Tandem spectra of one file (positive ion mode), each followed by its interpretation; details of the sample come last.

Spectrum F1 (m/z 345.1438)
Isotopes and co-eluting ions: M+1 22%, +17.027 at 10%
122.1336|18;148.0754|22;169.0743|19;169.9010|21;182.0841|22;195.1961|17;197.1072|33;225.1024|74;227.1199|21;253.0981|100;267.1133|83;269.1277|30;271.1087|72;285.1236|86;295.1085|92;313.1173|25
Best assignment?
C18H21N2O5+; most likely C18H20N2O5 as [M+H]+. No structure assigned. Eluted at 50 s. Collision energy 50.
Annotated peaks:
  313.1173 = C17H17N2O4+ (CH4O lost)
  285.1236 = C16H17N2O3+ (C2H4O2 lost)
  269.1277 = C16H17N2O2+ (C2H4O3 lost)
  267.1133 = C16H15N2O2+ (C2H6O3 lost)
  225.1024 = C14H13N2O+
  197.1072 = C13H13N2+
  182.0841 = C12H10N2+•
  148.0754 = C9H10NO+

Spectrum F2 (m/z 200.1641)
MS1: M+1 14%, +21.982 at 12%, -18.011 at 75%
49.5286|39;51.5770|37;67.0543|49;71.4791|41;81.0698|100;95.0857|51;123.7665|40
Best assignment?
Composition C11H22NO2+; not identified further. Eluted at 51 s. Collision energy 50.
Annotated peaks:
  95.0857 = C7H11+
  81.0698 = C6H9+
  67.0543 = C5H7+

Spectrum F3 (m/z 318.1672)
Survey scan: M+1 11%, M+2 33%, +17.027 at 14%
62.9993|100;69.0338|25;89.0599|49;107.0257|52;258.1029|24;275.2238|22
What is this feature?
By mass alone: 89.0599 C4H9O2+, 69.0338 C4H5O+. Eluted at 52 s. Collision energy 50.

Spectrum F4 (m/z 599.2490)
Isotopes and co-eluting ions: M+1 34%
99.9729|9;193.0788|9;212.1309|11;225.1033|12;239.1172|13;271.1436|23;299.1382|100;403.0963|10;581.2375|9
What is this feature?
No annotation. Eluted at 52 s. Collision energy 50.

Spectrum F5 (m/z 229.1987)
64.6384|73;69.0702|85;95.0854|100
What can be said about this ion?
Composition C13H26NO2+; not identified further. The selected precursor is its M+1 isotope peak. Eluted at 52 s. Collision energy 50.

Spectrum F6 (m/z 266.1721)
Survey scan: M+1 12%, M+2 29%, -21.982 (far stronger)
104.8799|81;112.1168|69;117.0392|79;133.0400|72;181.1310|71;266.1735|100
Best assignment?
Composition C13H25NNaO3+; not identified further. Another ion of the same compound would help confirm this. Much of the strong signal is not assigned to this ion. Eluted at 52 s. Collision energy 50.

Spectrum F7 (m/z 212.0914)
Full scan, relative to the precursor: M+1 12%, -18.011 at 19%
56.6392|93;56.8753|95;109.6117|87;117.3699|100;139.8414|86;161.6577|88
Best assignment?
Composition C10H14NO4+; not identified further. A better scan would help confirm this. Much of the strong signal is not assigned to this ion. Eluted at 52 s. Collision energy 50.

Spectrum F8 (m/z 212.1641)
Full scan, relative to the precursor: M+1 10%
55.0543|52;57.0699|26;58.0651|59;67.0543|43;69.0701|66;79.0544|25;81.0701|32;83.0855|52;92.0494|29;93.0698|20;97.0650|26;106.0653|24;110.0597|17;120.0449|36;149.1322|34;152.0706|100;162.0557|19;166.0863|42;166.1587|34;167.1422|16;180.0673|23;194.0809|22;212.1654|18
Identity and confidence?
Composition C12H22NO2+; not identified further. Eluted at 53 s. Collision energy 50.
Annotated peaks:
  212.1654 = precursor
  167.1422 = C11H19O+ (CH3NO lost)
  166.1587 = C11H20N+ (CH2O2 lost)
  149.1322 = C11H17+ (CH5NO2 lost)
  110.0597 = C6H8NO+
  106.0653 = C7H8N+
  97.0650 = C6H9O+
  93.0698 = C7H9+
  92.0494 = C6H6N+
  83.0855 = C6H11+
  81.0701 = C6H9+
  79.0544 = C6H7+
  69.0701 = C5H9+
  67.0543 = C5H7+
  58.0651 = C3H8N+
  57.0699 = C4H9+
  55.0543 = C4H7+

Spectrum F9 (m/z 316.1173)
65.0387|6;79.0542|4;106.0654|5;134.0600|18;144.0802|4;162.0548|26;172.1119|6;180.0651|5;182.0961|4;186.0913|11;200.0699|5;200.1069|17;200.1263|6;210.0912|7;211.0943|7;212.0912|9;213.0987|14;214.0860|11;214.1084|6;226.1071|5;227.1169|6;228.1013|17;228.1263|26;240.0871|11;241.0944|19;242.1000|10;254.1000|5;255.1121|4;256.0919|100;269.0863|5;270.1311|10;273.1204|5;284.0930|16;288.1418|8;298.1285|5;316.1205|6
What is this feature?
Best ion formula, uncertain: C17H18NO5+. Another ion of the same compound would help confirm this. The spectrum may be mixed. Eluted at 53 s. Collision energy 50.

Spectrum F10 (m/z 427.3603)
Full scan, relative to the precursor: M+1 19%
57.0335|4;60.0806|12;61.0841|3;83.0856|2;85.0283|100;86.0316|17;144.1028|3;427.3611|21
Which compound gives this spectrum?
Composition C25H48NO4+; not identified further. Likely class: Fatty Acyls. The selected precursor is its M+1 isotope peak. Eluted at 53 s. Collision energy 50.

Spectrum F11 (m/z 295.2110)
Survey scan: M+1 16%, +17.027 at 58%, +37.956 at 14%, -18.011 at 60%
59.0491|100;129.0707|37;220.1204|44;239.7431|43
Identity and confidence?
Best ion formula, uncertain: C14H31O6+. Eluted at 54 s. Collision energy 50.
Annotated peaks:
  129.0707 = C10H9+
  59.0491 = C3H7O+

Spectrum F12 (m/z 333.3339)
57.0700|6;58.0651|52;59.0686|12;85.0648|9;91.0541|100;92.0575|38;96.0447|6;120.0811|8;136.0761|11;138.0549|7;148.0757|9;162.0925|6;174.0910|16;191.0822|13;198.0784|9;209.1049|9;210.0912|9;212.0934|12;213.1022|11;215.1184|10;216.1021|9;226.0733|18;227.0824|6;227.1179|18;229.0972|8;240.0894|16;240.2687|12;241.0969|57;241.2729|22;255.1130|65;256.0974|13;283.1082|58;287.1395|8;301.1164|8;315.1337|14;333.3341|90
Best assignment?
Composition C23H42N+; not identified further. The selected precursor is its M+1 isotope peak. The spectrum may be mixed. Eluted at 54 s. Collision energy 50.

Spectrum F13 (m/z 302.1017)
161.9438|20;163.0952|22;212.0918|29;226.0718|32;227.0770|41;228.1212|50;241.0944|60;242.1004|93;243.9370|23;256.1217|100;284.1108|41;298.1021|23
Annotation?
Composition C16H16NO5+; not identified further. Another ion of the same compound would help confirm this. The spectrum may be mixed. Eluted at 55 s. Collision energy 50.

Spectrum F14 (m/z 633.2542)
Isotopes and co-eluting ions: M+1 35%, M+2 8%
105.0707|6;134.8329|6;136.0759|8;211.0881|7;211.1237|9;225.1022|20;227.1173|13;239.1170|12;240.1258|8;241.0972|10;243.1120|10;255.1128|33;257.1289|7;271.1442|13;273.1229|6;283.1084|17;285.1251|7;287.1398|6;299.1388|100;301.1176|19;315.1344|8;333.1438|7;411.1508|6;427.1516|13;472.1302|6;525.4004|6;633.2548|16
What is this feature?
Best ion formula, uncertain: C33H37N4O9+. The call may need more than this one scan. Eluted at 55 s. Collision energy 50.
Annotated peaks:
  633.2548 = precursor
  427.1516 = C25H21N3O4+•
  411.1508 = C17H23N4O8+
  333.1438 = C17H21N2O5+
  315.1344 = C17H19N2O4+
  301.1176 = C16H17N2O4+
  299.1388 = C17H19N2O3+
  287.1398 = C16H19N2O3+
  283.1084 = C16H15N2O3+
  273.1229 = C15H17N2O3+
  271.1442 = C16H19N2O2+
  257.1289 = C15H17N2O2+
  255.1128 = C15H15N2O2+
  243.1120 = C14H15N2O2+
  241.0972 = C14H13N2O2+
  239.1170 = C15H15N2O+
  227.1173 = C14H15N2O+
  225.1022 = C14H13N2O+
  211.1237 = C14H15N2+
  136.0759 = C8H10NO+
  105.0707 = C8H9+

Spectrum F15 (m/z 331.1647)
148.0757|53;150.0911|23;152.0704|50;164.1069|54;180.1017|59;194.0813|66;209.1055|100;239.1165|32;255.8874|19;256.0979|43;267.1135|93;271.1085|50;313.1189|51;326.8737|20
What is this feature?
Best ion formula, uncertain: C18H23N2O4+. The spectrum may be mixed. Eluted at 55 s. Collision energy 50.
Annotated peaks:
  271.1085 = C15H15N2O3+ (C3H8O lost)
  267.1135 = C16H15N2O2+ (C2H8O2 lost)
  194.0813 = C10H12NO3+
  180.1017 = C10H14NO2+
  164.1069 = C10H14NO+
  152.0704 = C8H10NO2+
  150.0911 = C9H12NO+
  148.0757 = C9H10NO+

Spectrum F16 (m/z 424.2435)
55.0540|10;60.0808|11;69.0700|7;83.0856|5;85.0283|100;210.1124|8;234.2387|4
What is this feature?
Tentative formulas, best first: C21H34N3O6+ (92% of fragment height). Top candidate: [M+H]+ of C21H33N3O6. Assuming C21H34N3O6+: assigned ions: 210.1124 C11H16NO3+, 85.0283 C4H5O2+, 83.0856 C6H11+, 69.0700 C5H9+, 60.0808 C3H10N+, 55.0540 C4H7+. The spectrum may be mixed. Eluted at 56 s. Collision energy 50.

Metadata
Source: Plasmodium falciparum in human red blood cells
Acquired on: Thermo Orbitrap Exploris 240
Sample: strain: PfD7-GFP; health: infected; time: 12 h; material: red blood cells; dose: 41 µM; chromatography: HILIC; Atlantis Premier BEH Z-HILIC (100 x 2.1mm, 1.7um)
Dataset: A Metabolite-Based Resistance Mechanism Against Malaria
